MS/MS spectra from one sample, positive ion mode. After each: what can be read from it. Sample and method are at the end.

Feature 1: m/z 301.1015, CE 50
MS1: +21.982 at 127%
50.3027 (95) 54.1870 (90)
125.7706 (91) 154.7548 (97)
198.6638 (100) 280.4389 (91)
The ion is C8H18KN6O4+. Another ion of the same compound would help confirm this. Much of the strong signal is not assigned to this ion. RT = 9.1 min

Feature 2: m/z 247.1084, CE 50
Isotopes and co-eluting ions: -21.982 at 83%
75.0048 (89) 94.9922 (100)
97.0739 (93)[C3H10N2Na+]
Ion C8H20N2NaO3S+, likely [M+Na]+ of C8H20N2O3S; structure open. This scan alone may not settle the call. Estimated probability 0.84. RT = 9.0 min.
Chance of each structure for C8H20N2O3S [M+Na]+: 3-[3-aminopropyl(dimethyl)azaniumyl]propane-1-sulfonate, C[N+](C)(CCCN)CCCS(=O)(=O)[O-]: 26% | none of these: 74%

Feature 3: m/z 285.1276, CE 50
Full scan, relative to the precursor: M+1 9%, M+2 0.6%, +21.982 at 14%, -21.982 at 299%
75.7076 (2) 93.0586 (2)
136.0481 (100)[C4H7N3NaO+] 154.0587 (56)[C4H9N3NaO2+]
171.5269 (3)
[2M+Na]+ of C4H9N3O2; best candidate, uncertain: Creatine, CN(CC(=O)O)C(=N)N. Another ion of the same compound would help confirm this. Estimated probability 0.69. RT = 9.1 min

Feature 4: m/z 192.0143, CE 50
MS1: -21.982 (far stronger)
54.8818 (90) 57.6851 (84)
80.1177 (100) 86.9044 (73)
Tentative composition C4H8KN3NaO2+. Another ion of the same compound would help confirm this. Much of the strong signal is not assigned to this ion. RT = 9.1 min

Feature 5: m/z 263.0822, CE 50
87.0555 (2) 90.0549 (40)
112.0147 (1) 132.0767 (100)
The ion is C8H20KN2O3S+. Another ion of the same compound would help confirm this. The spectrum may be mixed. RT = 9.0 min

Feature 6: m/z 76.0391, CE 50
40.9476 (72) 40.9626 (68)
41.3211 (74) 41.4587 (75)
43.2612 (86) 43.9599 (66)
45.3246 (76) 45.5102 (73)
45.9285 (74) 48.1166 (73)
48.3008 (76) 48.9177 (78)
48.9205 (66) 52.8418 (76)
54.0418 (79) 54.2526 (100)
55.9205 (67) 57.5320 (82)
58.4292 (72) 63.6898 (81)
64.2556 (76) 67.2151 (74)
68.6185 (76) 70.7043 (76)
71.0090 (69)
Tentative composition C2H6NO2+. Much of the strong signal is not assigned to this ion. RT = 9.1 min

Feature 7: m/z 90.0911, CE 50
44.0494 (100)[C2H6N+ loss of C2H6O] 59.0906 (1)
72.0808 (5)[C4H10N+ loss of H2O] 90.0912 (5)[C4H12NO+ precursor]
Ion C4H12NO+, likely [M+H]+ of C4H11NO; structure open. Estimated probability 0.85. The spectrum may be mixed. RT = 9.0 min.
Chance of each structure for C4H11NO [M+H]+: Dimethylethanolamine, CN(C)CCO: 41% | 2-(ethylamino)ethanol, CCNCCO: 5% | none of these: 54%

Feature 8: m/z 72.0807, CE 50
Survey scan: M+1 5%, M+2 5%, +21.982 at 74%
44.0494 (16)[C2H6N+ loss of C2H4] 48.9719 (7)
55.0541 (41)[C4H7+ loss of NH3] 62.4519 (7)
72.0807 (100)[C4H10N+ precursor]
Ion C4H10N+, likely [M+H]+ of C4H9N; structure open. Estimated probability 0.83. RT = 9.1 min.
Chance of each structure for C4H9N [M+H]+: Pyrrolidine, C1CCNC1: 18% | none of these: 82%

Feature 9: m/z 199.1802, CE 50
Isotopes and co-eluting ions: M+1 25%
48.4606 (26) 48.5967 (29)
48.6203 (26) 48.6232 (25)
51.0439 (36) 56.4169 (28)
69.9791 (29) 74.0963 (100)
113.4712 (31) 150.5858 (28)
Ion C11H23N2O+, likely [M+H]+ of C11H22N2O; structure open. Much of the strong signal is not assigned to this ion. RT = 9.0 min

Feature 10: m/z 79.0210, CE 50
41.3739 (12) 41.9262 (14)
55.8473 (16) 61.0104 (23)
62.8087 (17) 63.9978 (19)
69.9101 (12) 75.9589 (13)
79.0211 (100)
[M+H]+ of C2H6OS; probably Dimethyl sulfoxide, C[S+](C)[O-] or a near isomer. RT = 9.1 min

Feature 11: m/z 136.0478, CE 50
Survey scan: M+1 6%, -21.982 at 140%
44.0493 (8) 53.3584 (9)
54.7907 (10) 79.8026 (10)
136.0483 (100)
The ion is C4H7N3NaO+. Another ion of the same compound would help confirm this. RT = 9.1 min

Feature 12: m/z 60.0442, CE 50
42.0337 (2)[C2H4N+ loss of H2O] 43.0178 (37)[C2H3O+ loss of NH3]
56.4543 (1) 56.6038 (1)
60.0443 (100)[C2H6NO+ precursor]
The ion is C2H6NO+. Class: Carboximidic acids and derivatives. Estimated probability 1.00. RT = 9.1 min

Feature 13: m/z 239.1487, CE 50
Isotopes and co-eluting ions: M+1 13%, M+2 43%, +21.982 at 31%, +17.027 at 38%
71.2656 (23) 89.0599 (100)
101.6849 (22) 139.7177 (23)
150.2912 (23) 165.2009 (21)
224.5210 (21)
The ion is C10H23O6+. This scan alone may not settle the call. RT = 9.1 min

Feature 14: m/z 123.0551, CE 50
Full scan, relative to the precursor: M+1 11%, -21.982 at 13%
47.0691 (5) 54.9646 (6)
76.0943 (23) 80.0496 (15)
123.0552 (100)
Tentative composition C6H7N2O+. RT = 9.1 min

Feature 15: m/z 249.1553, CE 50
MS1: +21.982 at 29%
51.0337 (25) 118.0866 (100)[C5H12NO2+]
191.0530 (26) 201.7592 (21)
Tentative composition C9H21N4O4+. Estimated probability 0.52. RT = 9.1 min

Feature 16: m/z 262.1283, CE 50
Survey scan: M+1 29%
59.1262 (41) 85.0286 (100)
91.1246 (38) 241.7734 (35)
Tentative composition C11H20NO6+. Much of the strong signal is not assigned to this ion. RT = 9.1 min

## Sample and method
Species: Homo sapiens (uninfected)
Mass spectrometer: Thermo Orbitrap Exploris 240
Treatment: vehicle (DMSO)
Time: 12 h
Material: red blood cells
Health: uninfected
This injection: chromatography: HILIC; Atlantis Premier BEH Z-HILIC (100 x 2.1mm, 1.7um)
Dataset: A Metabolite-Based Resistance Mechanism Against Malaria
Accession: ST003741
